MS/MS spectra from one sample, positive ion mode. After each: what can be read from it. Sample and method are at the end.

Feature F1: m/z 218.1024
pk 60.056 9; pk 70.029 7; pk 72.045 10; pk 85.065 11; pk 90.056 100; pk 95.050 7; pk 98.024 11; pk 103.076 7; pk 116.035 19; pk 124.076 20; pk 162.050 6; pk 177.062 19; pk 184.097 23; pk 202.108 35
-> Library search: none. Tentative formulas, best first: C9H16NO5+ (score 0.71, explains 77%). If right, neutral C9H15NO5, [M+H]+. Assuming C9H16NO5+: peaks explained: 124.076 C7H10NO+, 116.035 C4H6NO3+, 103.076 C5H11O2+, 98.024 C4H4NO2+, 95.050 C6H7O+, 90.056 C3H8NO2+, 85.065 C5H9O+, 72.045 C3H6NO+, 70.029 C3H4NO+. Elutes at 0.4 min.

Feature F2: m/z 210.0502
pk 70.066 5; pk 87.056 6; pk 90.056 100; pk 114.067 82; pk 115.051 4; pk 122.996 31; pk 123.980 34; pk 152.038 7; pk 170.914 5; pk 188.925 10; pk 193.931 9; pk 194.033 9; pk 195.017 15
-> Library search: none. Tentative formulas, best first: C8H8N3O4+ (score 0.73, explains 63%). If right, neutral C8H7N3O4, [M+H]+. Low-mass fragments fit 114.067 C4H8N3O+, 90.056 C3H8NO2+, 87.056 C3H7N2O+. Elutes at 0.4 min.

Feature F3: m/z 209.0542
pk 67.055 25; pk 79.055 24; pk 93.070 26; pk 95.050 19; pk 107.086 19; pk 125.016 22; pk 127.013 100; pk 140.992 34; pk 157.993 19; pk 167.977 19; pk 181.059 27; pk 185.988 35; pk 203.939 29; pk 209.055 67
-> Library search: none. Formula: undetermined. Precursor loses CO to 181.059, C5H8 to 140.992. Elutes at 1.0 min.

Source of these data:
Sample origin: Mus musculus
Acquired on: Q Exactive Plus
Extract: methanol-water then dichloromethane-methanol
Treatment: influenza A virus infection
Latitude and longitude as deposited: 35.19 N, 97.44 W
Material: lung tissue
Method: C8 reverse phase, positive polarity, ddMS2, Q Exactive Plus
Health: influenza
Data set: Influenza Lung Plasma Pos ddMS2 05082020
